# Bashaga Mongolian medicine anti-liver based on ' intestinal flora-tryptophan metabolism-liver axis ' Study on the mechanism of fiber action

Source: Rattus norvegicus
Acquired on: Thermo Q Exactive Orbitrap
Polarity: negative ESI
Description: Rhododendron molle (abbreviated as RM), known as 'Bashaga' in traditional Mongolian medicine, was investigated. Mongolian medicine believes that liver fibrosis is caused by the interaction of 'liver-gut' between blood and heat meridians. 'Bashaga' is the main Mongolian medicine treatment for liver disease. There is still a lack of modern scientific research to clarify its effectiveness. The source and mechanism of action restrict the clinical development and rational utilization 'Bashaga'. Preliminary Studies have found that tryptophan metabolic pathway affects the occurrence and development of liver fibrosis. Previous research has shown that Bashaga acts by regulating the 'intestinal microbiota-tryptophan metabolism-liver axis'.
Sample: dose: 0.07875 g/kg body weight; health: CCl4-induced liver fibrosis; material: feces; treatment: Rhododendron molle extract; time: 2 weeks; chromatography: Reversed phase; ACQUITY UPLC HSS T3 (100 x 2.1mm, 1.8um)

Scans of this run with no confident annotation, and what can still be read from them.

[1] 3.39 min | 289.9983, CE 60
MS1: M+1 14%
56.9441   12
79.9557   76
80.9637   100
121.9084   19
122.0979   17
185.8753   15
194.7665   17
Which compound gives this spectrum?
Likely inorganic or metal-containing ion. Confidence 0.65.

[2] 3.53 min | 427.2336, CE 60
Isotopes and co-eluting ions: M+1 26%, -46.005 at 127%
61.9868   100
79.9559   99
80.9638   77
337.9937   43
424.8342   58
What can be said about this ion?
Ion formula probably C22H35O8-. Much of the strong signal is not assigned to this ion.

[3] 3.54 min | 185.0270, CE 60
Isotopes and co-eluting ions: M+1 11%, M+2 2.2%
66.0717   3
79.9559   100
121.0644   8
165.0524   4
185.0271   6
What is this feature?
Likely inorganic or metal-containing ion. Confidence 0.65.

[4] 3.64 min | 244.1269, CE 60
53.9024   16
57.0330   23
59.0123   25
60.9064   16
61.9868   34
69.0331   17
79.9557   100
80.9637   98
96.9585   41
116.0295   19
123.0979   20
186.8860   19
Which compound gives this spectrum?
Ion formula probably C12H19O5-. What was isolated is the M+1 isotope of that ion.

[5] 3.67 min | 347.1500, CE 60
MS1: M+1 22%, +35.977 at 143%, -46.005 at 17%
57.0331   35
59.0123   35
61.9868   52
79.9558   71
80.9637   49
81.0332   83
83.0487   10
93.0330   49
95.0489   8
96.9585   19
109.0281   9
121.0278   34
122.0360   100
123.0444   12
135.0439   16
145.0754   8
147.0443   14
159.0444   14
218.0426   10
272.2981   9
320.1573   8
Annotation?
Ion formula probably C19H23O6-. Much of the strong signal is not assigned to this ion.

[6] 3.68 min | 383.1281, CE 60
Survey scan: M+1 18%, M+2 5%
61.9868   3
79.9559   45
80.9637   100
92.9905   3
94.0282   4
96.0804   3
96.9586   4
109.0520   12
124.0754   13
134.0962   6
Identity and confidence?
Ion formula probably C19H24ClO6-. This ion alone may not settle the call. Much of the strong signal is not assigned to this ion.

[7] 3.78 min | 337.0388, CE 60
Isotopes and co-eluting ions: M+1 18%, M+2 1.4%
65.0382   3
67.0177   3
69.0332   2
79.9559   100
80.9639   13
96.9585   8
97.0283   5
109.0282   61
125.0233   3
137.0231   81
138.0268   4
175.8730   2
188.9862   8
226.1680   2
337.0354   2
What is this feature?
Likely formula C15H14O7S ([M-H]-, ion C15H13O7S-).

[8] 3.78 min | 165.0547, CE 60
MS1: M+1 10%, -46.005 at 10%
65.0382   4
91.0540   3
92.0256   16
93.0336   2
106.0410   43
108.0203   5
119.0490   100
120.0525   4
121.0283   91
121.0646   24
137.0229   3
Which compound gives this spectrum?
Ion formula C9H9O3-; adduct and structure open.

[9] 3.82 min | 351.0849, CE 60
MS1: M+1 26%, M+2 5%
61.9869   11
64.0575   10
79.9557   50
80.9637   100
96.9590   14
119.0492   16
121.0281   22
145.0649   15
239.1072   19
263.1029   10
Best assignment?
Ion formula probably C18H16NaO6-. This ion alone may not settle the call. Much of the strong signal is not assigned to this ion.

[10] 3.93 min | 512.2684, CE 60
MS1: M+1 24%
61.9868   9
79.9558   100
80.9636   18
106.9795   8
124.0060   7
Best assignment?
Ion formula probably C26H42NO7S-. This spectrum alone may not be enough to confirm it. Much of the strong signal is not assigned to this ion.

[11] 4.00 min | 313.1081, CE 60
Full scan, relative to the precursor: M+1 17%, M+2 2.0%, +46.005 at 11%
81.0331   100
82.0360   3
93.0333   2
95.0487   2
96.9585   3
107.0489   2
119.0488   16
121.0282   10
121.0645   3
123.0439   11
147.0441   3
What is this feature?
Ion formula C18H17O5-; adduct and structure open.

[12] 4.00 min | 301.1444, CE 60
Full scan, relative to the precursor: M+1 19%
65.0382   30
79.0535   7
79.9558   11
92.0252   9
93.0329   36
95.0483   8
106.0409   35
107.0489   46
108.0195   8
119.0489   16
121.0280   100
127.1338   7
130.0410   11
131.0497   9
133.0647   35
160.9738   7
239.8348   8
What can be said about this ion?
Likely Enterodiol, OCC(Cc1cccc(O)c1)C(CO)Cc1cccc(O)c1 (C18H22O4, [M-H]-).

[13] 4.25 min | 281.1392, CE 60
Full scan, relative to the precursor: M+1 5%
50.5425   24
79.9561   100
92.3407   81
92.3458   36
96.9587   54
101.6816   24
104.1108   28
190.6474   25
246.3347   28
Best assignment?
Ion formula probably C15H21O5-. Much of the strong signal is not assigned to this ion.

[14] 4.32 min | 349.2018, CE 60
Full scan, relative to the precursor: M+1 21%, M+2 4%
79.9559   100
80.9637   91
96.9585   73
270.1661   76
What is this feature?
Ion formula C20H29O5-; adduct and structure open. Much of the strong signal is not assigned to this ion.

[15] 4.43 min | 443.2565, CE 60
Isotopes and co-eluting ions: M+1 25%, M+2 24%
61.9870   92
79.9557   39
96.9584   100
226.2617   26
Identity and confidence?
Ion formula probably C24H40ClO5-. This ion alone may not settle the call. Much of the strong signal is not assigned to this ion.

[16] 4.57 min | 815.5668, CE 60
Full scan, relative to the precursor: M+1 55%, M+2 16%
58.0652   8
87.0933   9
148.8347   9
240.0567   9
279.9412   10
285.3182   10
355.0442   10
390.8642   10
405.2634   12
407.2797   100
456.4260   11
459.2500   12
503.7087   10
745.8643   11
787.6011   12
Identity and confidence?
Ion formula C48H79O10-; adduct and structure open. This ion alone may not settle the call.
